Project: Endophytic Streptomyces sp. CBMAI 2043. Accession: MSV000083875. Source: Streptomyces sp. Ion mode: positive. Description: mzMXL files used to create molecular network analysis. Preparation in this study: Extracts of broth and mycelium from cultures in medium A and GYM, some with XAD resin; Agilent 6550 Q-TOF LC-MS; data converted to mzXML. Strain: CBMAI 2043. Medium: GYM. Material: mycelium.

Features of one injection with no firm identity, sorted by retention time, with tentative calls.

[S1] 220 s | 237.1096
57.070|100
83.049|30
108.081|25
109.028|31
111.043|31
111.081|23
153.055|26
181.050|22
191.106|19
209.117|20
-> Losses from the precursor: CO to 209.117, CH2O2 to 191.106, C4H8 to 181.050. By mass alone: 111.081 C7H11O+, 108.081 C7H10N+, 57.070 C4H9+.

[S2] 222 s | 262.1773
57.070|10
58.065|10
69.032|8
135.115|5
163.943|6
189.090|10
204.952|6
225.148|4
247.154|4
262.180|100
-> Ion formula probably C16H24NO2+.

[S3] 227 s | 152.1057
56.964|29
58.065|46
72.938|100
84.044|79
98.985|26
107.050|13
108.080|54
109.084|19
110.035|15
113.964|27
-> Composition C9H14NO+; not identified further. Some main peaks are unassigned, so the spectrum may be mixed.

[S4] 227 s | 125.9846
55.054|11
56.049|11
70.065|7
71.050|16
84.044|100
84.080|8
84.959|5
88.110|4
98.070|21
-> Not annotated.

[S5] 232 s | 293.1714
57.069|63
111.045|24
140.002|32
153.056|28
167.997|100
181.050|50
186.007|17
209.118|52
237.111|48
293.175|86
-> Composition C17H25O4+; not identified further. A better scan would help confirm this. (p = 0.90).
Fragment ions: 293.175 C17H25O4+ (precursor); 237.111 C13H17O4+ (loss of C4H8); 209.118 C12H17O3+ (loss of C5H8O); 181.050 C9H9O4+; 111.045 C6H7O2+; 57.069 C4H9+

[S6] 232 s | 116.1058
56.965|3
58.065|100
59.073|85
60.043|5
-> Likely Acetonyltrimethylammonium, CC(=O)C[N+](C)(C)C (C6H14NO, [M]+). (p = 0.78).
Fragment ions: 60.043 C2H6NO+ (loss of C4H8); 58.065 C3H8N+ dimethyliminium
Candidates for C6H14NO [M]+, with the chance of each: Acetonyltrimethylammonium, CC(=O)C[N+](C)(C)C: 0.78; none of these: 0.22

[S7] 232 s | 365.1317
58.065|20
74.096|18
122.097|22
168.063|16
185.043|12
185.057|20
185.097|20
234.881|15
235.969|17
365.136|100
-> By mass alone: 122.097 C8H12N+, 74.096 C4H12N+, 58.065 C3H8N+.

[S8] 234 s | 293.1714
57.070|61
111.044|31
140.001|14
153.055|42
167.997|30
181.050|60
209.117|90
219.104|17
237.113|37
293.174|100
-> Ion formula probably C17H25O4+. A better scan would help confirm this. (p = 0.87).
Fragment ions: 293.174 C17H25O4+ (precursor); 237.113 C13H17O4+ (loss of C4H8); 209.117 C12H17O3+ (loss of C5H8O); 181.050 C9H9O4+; 153.055 C8H9O3+; 111.044 C6H7O2+; 57.070 C4H9+
